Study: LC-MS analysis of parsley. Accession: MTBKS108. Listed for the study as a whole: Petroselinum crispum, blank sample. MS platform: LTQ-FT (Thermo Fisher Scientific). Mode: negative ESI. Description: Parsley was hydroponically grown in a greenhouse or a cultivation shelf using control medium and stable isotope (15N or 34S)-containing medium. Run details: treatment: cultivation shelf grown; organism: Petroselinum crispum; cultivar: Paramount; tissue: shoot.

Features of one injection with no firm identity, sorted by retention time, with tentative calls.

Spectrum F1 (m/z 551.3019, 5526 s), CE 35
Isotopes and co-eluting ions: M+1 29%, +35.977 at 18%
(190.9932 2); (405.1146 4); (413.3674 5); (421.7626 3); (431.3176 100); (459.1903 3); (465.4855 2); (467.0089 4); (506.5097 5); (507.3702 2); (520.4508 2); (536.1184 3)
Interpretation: Candidate ion formulas, none certain: C33H43O7-, score 0.12; C34H39N4O3-, score 0.10; C25H49N2O7P2-, score 0.10.

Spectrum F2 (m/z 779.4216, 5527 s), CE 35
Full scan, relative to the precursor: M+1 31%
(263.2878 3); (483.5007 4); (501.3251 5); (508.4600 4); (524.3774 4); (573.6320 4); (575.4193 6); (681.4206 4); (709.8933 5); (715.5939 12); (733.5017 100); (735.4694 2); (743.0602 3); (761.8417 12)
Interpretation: Ion formula probably C41H63O14-. Some main peaks are unassigned, so the spectrum may be mixed.

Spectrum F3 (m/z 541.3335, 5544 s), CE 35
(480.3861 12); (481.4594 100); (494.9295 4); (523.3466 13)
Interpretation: Ion formula probably C25H51NO9P-. The selected precursor is its M+1 isotope peak.
